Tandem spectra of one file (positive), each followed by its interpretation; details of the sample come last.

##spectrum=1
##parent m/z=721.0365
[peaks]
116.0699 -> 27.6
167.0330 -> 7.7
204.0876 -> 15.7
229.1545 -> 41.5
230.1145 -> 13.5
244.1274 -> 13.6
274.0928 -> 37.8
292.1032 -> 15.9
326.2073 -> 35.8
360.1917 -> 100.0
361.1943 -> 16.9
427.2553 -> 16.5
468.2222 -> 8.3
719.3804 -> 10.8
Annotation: Low-mass fragments fit 116.0699 C5H10NO2+. Eluted at 6.2 min.

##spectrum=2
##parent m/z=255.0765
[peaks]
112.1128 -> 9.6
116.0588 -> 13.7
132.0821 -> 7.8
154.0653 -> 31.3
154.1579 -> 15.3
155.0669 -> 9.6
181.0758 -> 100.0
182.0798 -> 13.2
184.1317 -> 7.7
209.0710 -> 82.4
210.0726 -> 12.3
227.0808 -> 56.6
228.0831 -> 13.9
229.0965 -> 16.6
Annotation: C14H11N2O3+; most likely C14H10N2O3 as [M+H]+. No structure assigned. This scan alone may not settle the call. Eluted at 6.9 min.
Candidates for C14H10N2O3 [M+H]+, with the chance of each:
- 12% 9H-Pyrido(3,4-b)indole-3-carboxylic acid, 1-acetyl-, CC(=O)c1nc(C(=O)O)cc2c1[nH]c1ccccc12
- 8% O=C(O)c1cc2c([nH]c3ccccc32)c(C=CO)n1 (in silico)
- 80% something else
Peak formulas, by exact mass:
- 154.0653 C11H8N+ (C3H3NO3 lost)
- 181.0758 C12H9N2+ (C2H2O3 lost)
- 209.0710 C13H9N2O+ (CH2O2 lost)
- 227.0808 C13H11N2O2+ (CO lost)

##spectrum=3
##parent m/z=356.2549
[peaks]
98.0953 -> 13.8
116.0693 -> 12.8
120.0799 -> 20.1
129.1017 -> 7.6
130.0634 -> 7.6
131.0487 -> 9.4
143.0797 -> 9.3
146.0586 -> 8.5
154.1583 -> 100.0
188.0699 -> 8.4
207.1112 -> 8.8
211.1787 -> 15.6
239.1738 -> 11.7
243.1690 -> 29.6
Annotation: Low-mass fragments fit 154.1583 C10H20N+, 116.0693 C5H10NO2+, 98.0953 C6H12N+. Eluted at 6.3 min.

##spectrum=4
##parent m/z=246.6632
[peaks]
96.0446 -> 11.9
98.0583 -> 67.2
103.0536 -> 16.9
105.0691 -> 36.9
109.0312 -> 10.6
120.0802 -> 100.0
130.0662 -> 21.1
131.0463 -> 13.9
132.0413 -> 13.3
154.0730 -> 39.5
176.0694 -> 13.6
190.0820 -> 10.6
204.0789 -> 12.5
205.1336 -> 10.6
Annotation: Unknown. Eluted at 5.8 min.

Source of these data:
Sample origin: Photorhabdus or Xenorhabdus
Acquired on: impact
Study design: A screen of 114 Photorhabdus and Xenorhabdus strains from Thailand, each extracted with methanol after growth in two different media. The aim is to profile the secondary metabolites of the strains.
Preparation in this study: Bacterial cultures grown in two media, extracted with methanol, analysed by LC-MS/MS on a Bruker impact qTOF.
Material: bacterial culture extract
Method: Bruker impact qTOF LC-MS/MS
Extract: methanol
Study: PhotoXeno Thai screen
Repository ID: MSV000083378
